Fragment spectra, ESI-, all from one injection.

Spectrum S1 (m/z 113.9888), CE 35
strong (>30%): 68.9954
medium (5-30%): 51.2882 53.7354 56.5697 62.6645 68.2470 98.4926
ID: [M-H]- of C2HF3O2, probably Trifluoroacetic acid, O=C(O)C(F)(F)F. The selected precursor is its M+1 isotope peak. Confidence 0.71. RT 12.5 min.

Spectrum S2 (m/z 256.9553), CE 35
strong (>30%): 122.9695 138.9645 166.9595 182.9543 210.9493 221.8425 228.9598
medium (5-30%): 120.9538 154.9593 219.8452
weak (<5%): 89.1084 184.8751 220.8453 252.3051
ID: Likely inorganic or metal-containing ion. Confidence 0.80. RT 13.7 min.

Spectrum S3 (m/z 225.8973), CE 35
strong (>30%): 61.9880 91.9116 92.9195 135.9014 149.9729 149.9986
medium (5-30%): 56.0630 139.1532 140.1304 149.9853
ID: Likely inorganic or metal-containing ion. Confidence 0.80. RT 13.9 min.

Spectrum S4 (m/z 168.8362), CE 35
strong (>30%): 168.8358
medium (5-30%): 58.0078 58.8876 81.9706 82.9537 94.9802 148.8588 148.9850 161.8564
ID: Likely inorganic or metal-containing ion. Confidence 0.65. RT 12.1 min.

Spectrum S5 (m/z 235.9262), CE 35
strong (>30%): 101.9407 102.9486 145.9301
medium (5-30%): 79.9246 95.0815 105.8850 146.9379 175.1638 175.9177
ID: Likely inorganic or metal-containing ion. Confidence 0.80. RT 12.6 min.

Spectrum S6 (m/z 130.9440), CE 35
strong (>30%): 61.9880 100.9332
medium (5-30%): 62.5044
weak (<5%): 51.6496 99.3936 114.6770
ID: Likely inorganic or metal-containing ion. A better scan would help confirm this. Confidence 0.78. The spectrum may be mixed. RT 12.9 min.

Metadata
Organism or sample type: Vibrio cholerae
MS platform: Thermo Fusion Orbitrap
Method: rp neg
Material: bacterial cells
Strain: N16961 background
Sample: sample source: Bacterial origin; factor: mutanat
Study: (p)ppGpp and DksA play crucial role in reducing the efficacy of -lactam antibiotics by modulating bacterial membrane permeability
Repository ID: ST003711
